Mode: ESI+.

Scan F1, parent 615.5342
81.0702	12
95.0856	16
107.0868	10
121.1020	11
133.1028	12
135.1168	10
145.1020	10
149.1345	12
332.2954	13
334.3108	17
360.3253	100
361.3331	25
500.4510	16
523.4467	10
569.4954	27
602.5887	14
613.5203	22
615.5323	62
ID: By mass alone: 135.1168 C10H15+, 95.0856 C7H11+, 81.0702 C6H9+. It comes off at 9.5 min.

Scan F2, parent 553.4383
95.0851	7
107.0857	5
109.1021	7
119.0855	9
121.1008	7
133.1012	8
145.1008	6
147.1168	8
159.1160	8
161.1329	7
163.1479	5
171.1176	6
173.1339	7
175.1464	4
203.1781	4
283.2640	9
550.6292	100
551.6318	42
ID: Composition C40H57O+; not identified further. Much of the strong signal is not assigned to this ion. It comes off at 9.6 min.

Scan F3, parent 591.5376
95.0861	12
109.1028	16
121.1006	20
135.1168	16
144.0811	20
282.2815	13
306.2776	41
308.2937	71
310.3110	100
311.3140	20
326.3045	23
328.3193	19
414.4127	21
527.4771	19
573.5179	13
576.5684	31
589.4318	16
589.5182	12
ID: By mass alone: 144.0811 C10H10N+, 135.1168 C10H15+. It comes off at 9.6 min.

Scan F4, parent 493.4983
69.0695	35	C5H9+
85.1018	32	C6H13+
95.0851	36	C7H11+
97.1000	40
107.0858	37	C8H11+
109.1008	50	C8H13+
111.0807	38	C7H11O+
121.1013	90	C9H13+
125.0961	37	C8H13O+
135.1166	95	C10H15+
139.1115	75	C9H15O+
149.1326	96	C11H17+
153.1276	55	C10H17O+
163.1488	96	C12H19+
177.1649	53
247.2416	100	C18H31+
248.2442	33
265.2530	81	C18H33O+
ID: Ion C33H65O2+, likely [M+H]+ of C33H64O2; structure open. (p = 0.96). It comes off at 9.7 min.
Chance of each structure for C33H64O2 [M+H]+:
28% pentadecyl (Z)-octadec-9-enoate, CCCCCCCCC=CCCCCCCCC(=O)OCCCCCCCCCCCCCCC
14% 12-methyltetradecyl (Z)-octadec-9-enoate, CCCCCCCCC=CCCCCCCCC(=O)OCCCCCCCCCCCC(C)CC
3% 13-methyltetradecyl octadec-10-enoate, CCCCCCCC=CCCCCCCCCC(=O)OCCCCCCCCCCCCC(C)C
55% not listed

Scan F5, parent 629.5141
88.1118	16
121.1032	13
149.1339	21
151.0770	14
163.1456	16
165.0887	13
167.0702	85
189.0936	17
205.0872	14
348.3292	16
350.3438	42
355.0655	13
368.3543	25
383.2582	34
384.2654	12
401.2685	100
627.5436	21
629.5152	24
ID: Tentative composition C40H69O5+. It comes off at 9.7 min.

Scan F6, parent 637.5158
95.0858	7	C7H11+
109.1011	8	C8H13+
121.0997	18
147.1171	10	C11H15+
149.1334	10	C11H17+
161.1327	9	C12H17+
163.1446	8
175.1493	13
177.1628	9	C13H21+
191.1788	7	C14H23+
257.2254	7	C19H29+
330.2534	40
331.2570	16
358.3087	12
423.3623	9	C30H47O+
634.5399	13
635.5011	64
637.5159	100	precursor
ID: Tentative composition C40H70NaO4+. Another ion of the same compound would help confirm this. (p = 0.62). It comes off at 10.0 min.
